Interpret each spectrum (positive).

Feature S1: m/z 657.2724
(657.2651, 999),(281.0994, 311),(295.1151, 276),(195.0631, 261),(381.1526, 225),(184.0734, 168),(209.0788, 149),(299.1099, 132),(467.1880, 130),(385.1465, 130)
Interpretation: Unknown. RT 9.7 min.

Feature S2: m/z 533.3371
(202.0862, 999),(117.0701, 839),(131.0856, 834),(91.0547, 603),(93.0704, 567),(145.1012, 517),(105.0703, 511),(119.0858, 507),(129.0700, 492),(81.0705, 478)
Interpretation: Formula candidates: C33H45N2O4+ (95% of fragment height); C25H49N4O6S+ (95% of fragment height). Under C33H45N2O4+: fragments: 202.0862 C12H12NO2+, 145.1012 C11H13+, 131.0856 C10H11+, 129.0700 C10H9+, 119.0858 C9H11+, 117.0701 C9H9+, 105.0703 C8H9+, 93.0704 C7H9+, 91.0547 C7H7+, 81.0705 C6H9+. RT 9.9 min.

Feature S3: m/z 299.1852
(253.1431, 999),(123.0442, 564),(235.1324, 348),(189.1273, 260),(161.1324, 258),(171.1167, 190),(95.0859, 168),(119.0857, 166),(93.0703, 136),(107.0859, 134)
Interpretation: C16H27O5+; most likely C16H26O5 as [M+H]+. No structure assigned. (p = 0.82). RT 9.9 min.
Assigned peaks: m/z 253.1431 C14H21O4+ (C2H6O lost); m/z 235.1324 C14H19O3+ (C2H8O2 lost); m/z 189.1273 C13H17O+; m/z 171.1167 C13H15+; m/z 161.1324 C12H17+; m/z 123.0442 C7H7O2+; m/z 119.0857 C9H11+; m/z 107.0859 C8H11+; m/z 95.0859 C7H11+; m/z 93.0703 C7H9+

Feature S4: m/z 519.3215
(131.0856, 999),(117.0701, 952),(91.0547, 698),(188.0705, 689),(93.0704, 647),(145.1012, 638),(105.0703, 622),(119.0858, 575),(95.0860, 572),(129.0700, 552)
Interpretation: Formula candidates: C32H43N2O4+ (100% of fragment height); C24H47N4O6S+ (100% of fragment height). Under C32H43N2O4+: fragments: 188.0705 C11H10NO2+, 145.1012 C11H13+, 131.0856 C10H11+, 129.0700 C10H9+, 119.0858 C9H11+, 117.0701 C9H9+, 105.0703 C8H9+, 95.0860 C7H11+, 93.0704 C7H9+, 91.0547 C7H7+. RT 9.8 min.

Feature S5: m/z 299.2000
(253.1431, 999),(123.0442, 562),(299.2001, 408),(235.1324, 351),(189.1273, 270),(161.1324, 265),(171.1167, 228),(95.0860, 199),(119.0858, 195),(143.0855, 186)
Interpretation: Best ion formula, uncertain: C20H27O2+. (p = 0.81). RT 9.9 min.
Assigned peaks: m/z 299.2001 C20H27O2+ (precursor); m/z 189.1273 C13H17O+; m/z 171.1167 C13H15+; m/z 161.1324 C12H17+; m/z 143.0855 C11H11+; m/z 123.0442 C7H7O2+; m/z 119.0858 C9H11+; m/z 95.0860 C7H11+

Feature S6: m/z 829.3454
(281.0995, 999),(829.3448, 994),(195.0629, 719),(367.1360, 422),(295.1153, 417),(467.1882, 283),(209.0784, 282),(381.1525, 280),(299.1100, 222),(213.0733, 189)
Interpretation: Best ion formula, uncertain: C37H58NaO19+. (p = 0.59). RT 10.0 min.
Assigned peaks: m/z 829.3448 C37H58NaO19+ (precursor); m/z 381.1525 C17H26NaO8+; m/z 367.1360 C16H24NaO8+; m/z 299.1100 C12H20NaO7+; m/z 295.1153 C13H20NaO6+; m/z 281.0995 C12H18NaO6+; m/z 213.0733 C8H14NaO5+; m/z 209.0784 C9H14NaO4+; m/z 195.0629 C8H12NaO4+

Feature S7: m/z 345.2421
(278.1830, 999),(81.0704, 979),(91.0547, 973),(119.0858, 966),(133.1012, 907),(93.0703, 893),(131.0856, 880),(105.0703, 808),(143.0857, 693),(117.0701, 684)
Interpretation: Composition C22H33O3+; not identified further. (p = 0.99). RT 9.9 min.
Assigned peaks: m/z 143.0857 C11H11+; m/z 133.1012 C10H13+; m/z 131.0856 C10H11+; m/z 119.0858 C9H11+; m/z 117.0701 C9H9+; m/z 105.0703 C8H9+; m/z 93.0703 C7H9+; m/z 91.0547 C7H7+; m/z 81.0704 C6H9+

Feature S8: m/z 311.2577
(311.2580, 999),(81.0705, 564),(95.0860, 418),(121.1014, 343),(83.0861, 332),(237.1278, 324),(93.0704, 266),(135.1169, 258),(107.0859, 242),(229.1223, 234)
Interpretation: Formula candidates: C19H35O3+ (72% of fragment height). Under C19H35O3+: main product ions: 135.1169 C10H15+, 121.1014 C9H13+, 107.0859 C8H11+, 95.0860 C7H11+, 93.0704 C7H9+, 83.0861 C6H11+, 81.0705 C6H9+. RT 9.7 min.

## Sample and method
Study organism: Lingulodinium
Acquired on: Q Exactive
Material: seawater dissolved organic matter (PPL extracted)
Method: positive mode
Setting: coastal pier, red tide bloom
Project: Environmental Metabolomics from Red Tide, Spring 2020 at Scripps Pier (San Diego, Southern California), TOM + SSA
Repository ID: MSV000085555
